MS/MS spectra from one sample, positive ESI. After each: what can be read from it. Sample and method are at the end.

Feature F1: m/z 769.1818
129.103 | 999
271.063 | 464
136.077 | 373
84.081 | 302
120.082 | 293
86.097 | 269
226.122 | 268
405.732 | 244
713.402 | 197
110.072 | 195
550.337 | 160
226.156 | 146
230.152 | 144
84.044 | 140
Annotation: By mass alone: 136.077 C8H10NO+, 129.103 C6H13N2O+, 120.082 C8H10N+, 86.097 C5H12N+, 84.081 C5H10N+, 84.044 C4H6NO+. No formula scored well. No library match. Eluted at 234 s.

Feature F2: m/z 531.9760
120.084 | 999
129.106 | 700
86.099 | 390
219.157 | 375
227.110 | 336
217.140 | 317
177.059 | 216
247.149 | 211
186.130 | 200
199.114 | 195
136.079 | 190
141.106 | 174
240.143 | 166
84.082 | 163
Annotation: By mass alone: 84.082 C5H10N+. No formula scored well. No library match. Eluted at 236 s.

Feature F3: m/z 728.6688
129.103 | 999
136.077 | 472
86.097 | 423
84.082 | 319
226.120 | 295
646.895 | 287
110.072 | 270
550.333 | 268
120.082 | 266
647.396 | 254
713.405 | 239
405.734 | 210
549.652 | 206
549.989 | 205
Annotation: By mass alone: 129.103 C6H13N2O+, 120.082 C8H10N+, 86.097 C5H12N+, 84.082 C5H10N+. No formula scored well. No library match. Eluted at 234 s.

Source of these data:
Source given for the study: food metagenome
Acquired on: maXis
Preparation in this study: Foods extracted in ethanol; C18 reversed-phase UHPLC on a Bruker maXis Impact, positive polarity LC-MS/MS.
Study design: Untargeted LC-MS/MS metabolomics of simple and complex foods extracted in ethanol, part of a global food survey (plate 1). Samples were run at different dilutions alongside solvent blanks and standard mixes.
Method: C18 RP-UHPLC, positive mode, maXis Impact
Dose: 1x dilution
Material: food
Extract: ethanol
Project: FOOD Project - Plate 1
